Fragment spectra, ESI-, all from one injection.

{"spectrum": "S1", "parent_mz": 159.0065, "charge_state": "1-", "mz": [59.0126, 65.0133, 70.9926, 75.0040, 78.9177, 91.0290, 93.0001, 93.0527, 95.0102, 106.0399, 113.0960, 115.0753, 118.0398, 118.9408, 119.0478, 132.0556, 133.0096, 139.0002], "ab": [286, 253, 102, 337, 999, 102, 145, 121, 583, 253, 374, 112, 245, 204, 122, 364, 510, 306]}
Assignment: Tentative composition C7H4NaO3-. This ion alone may not settle the call. Much of the strong signal is not assigned to this ion. Retention time: 1.9 min. Collision energy 35.

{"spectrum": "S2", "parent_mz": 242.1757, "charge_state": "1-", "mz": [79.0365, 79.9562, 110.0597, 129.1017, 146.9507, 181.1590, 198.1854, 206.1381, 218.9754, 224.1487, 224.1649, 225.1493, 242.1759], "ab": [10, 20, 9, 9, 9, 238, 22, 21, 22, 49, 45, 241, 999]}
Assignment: Ion formula C13H24NO3-; adduct and structure open. Retention time: 2.0 min. Collision energy 35.

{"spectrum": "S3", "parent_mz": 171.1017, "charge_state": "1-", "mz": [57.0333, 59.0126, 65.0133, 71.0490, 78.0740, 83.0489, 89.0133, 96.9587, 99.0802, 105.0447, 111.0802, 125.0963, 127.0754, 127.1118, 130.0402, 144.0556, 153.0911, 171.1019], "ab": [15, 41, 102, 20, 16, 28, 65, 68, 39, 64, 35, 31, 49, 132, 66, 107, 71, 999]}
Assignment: Losses from the precursor: H2O to 153.0911, CO2 to 127.1118, CH2O2 to 125.0963, C2H4O2 to 111.0802. No formula scored well. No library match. Retention time: 2.0 min. Collision energy 35.

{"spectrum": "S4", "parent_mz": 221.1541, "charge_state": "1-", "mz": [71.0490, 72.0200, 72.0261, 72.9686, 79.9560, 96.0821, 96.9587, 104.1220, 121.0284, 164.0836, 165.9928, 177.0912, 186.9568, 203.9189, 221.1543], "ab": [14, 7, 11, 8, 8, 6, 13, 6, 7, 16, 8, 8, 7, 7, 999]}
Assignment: Tentative composition C14H21O2-. A better scan would help confirm this. Retention time: 2.1 min. Collision energy 35.

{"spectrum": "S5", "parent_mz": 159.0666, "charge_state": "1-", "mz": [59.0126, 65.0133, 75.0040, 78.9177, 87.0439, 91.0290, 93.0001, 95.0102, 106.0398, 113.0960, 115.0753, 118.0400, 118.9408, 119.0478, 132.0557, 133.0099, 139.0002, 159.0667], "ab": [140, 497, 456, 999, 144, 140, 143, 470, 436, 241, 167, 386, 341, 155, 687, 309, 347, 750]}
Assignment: Losses from the precursor: HCN to 132.0557. No formula scored well. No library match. Retention time: 2.1 min. Collision energy 35.

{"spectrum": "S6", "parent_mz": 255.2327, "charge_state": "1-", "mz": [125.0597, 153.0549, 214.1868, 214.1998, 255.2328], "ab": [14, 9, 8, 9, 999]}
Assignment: Ion formula C16H31O2-; adduct and structure open. Retention time: 2.1 min. Collision energy 35.

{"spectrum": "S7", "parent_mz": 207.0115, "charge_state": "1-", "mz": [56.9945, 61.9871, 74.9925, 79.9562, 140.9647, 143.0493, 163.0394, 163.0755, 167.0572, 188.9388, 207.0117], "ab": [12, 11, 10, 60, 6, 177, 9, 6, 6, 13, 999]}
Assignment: Tentatively 2-Naphthalenesulfonic acid, O=S(=O)(O)c1ccc2ccccc2c1 (C10H8O3S, [M-H]-). Retention time: 2.1 min. Collision energy 35.

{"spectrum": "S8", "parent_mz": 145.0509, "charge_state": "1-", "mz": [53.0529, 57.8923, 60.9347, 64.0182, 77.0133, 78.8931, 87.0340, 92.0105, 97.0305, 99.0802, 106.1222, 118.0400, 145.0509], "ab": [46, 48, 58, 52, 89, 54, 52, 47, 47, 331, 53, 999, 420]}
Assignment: Ion formula C6H9O4-; adduct and structure open. A better scan would help confirm this. Much of the strong signal is not assigned to this ion. Retention time: 2.1 min. Collision energy 35.

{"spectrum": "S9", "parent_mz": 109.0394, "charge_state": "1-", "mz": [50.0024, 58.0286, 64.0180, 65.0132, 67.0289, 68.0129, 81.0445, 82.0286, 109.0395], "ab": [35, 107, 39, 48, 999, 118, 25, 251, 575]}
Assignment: Losses from the precursor: HCN to 82.0286, C2H2O to 67.0289. No formula scored well. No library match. Retention time: 2.1 min. Collision energy 35.

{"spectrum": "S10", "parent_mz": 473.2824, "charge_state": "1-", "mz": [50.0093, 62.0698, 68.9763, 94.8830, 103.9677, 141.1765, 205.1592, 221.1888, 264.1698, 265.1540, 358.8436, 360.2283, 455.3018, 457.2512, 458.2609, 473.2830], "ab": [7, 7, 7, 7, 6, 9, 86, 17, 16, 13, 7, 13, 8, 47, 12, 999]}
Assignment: Tentative composition C28H42O4P-. Retention time: 2.2 min. Collision energy 35.

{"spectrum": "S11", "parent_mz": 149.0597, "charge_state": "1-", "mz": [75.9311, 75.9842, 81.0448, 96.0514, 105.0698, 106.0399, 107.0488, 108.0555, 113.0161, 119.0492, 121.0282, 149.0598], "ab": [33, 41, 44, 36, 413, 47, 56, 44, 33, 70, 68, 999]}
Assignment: Losses from the precursor: C2H4 to 121.0282, CH2O to 119.0492, C2H2O to 107.0488, CO2 to 105.0698. No formula scored well. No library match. Retention time: 2.2 min. Collision energy 35.

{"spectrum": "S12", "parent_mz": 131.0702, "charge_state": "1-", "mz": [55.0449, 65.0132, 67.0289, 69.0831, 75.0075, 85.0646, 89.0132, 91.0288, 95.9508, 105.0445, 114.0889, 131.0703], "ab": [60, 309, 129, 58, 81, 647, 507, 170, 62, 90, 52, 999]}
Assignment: Losses from the precursor: CH2O2 to 85.0646, C4H8 to 75.0075. No formula scored well. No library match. Retention time: 2.3 min. Collision energy 35.

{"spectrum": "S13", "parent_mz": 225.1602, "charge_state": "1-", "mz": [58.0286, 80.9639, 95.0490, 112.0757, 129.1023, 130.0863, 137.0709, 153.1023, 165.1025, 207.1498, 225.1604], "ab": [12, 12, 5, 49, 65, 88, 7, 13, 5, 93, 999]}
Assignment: Ion formula C12H21N2O2-; adduct and structure open. A better scan would help confirm this. Retention time: 2.3 min. Collision energy 35.

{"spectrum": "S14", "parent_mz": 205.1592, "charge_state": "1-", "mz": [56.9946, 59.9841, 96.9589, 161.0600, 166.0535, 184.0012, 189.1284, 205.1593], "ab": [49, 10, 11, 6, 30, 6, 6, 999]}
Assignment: Tentative composition C14H21O-. Possibly formed in the source. Retention time: 2.3 min. Collision energy 35.

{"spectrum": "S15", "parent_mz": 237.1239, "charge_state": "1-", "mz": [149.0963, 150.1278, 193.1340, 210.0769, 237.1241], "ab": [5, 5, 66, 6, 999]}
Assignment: Tentative composition C12H17N2O3-. Retention time: 2.4 min. Collision energy 35.

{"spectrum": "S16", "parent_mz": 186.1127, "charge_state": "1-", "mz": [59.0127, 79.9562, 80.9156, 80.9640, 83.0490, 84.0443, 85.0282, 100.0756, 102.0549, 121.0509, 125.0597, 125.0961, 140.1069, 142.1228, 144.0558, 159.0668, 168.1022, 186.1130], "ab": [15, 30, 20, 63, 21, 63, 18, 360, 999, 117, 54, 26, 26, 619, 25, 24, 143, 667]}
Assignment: Tentative composition C9H16NO3-. A better scan would help confirm this. Retention time: 2.4 min. Collision energy 35.

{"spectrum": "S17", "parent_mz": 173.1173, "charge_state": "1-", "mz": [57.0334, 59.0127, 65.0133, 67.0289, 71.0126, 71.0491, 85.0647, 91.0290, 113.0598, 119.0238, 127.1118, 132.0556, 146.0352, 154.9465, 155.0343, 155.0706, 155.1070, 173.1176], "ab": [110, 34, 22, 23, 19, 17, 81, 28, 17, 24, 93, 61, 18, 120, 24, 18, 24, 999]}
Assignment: Losses from the precursor: H2O to 155.1070, CH2O2 to 127.1118. No formula scored well. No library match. Retention time: 2.4 min. Collision energy 35.

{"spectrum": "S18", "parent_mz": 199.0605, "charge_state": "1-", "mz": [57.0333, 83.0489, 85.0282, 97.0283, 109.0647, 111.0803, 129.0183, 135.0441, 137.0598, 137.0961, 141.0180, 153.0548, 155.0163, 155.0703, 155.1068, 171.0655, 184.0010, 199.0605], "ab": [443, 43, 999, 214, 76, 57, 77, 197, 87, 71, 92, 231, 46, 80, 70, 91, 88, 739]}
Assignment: Losses from the precursor: CH2O2 to 153.0548, CH2O2 + H2O to 135.0441. No formula scored well. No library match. Retention time: 2.4 min. Collision energy 35.

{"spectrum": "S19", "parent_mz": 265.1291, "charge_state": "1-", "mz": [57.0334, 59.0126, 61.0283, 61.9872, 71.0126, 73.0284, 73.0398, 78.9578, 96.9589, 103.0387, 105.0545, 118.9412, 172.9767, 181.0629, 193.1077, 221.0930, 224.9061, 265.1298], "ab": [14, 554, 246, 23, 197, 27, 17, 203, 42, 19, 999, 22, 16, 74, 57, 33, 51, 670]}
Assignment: C11H21O7-; most likely C11H22O7 as [M-H]-. No structure assigned. Retention time: 2.4 min. Collision energy 35.

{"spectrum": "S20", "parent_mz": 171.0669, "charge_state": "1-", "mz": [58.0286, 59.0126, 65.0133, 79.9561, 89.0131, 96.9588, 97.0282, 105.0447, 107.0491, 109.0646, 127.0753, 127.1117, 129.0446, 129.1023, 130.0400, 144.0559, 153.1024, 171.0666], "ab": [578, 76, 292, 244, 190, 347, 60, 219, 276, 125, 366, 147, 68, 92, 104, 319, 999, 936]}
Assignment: Tentative composition C8H11O4-. A better scan would help confirm this. The spectrum may be mixed. Retention time: 2.5 min. Collision energy 35.

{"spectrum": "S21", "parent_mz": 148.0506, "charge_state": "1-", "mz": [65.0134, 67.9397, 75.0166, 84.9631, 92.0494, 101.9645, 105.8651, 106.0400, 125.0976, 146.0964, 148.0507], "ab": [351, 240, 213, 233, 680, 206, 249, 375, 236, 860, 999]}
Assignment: Losses from the precursor: C2H2O to 106.0400. No formula scored well. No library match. Retention time: 2.5 min. Collision energy 35.

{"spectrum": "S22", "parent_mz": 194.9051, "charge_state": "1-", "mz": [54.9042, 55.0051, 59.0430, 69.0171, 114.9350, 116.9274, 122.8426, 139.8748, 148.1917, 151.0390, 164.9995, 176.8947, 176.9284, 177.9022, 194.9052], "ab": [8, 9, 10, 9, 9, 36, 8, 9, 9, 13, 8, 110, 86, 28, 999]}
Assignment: Likely inorganic or metal-containing ion. Estimated probability 0.80. Retention time: 2.6 min. Collision energy 35.

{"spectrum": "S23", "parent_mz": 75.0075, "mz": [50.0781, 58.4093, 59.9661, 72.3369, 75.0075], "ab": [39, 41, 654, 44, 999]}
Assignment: Likely inorganic or metal-containing ion. A better scan would help confirm this. Estimated probability 0.78. Retention time: 2.7 min. Collision energy 35.

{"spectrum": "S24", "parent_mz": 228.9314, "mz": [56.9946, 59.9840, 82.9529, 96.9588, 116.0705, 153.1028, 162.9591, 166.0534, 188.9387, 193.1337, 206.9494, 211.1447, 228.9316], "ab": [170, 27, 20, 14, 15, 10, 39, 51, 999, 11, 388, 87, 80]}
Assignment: Likely inorganic or metal-containing ion. Estimated probability 0.80. Retention time: 2.8 min. Collision energy 35.

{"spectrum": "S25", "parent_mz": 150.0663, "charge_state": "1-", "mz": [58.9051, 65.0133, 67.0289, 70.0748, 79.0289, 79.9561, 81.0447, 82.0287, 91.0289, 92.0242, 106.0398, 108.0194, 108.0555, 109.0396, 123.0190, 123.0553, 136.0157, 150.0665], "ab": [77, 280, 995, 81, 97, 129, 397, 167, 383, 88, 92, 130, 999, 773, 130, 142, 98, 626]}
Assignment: Losses from the precursor: HCN to 123.0553, C2H2O to 108.0555, C3H6 to 108.0194. No formula scored well. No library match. Retention time: 2.8 min. Collision energy 35.

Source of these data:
Instrument: Q Exactive
Sample: setting: Puget Sound seawater, 8 m depth, summer; time: 0 hours; material: marine particulate matter on filter; treatment: unamended control (no labelled homarine); method: HILIC negative mode DDA; latitude and longitude as deposited: 48.15 N, 123.01 W
Data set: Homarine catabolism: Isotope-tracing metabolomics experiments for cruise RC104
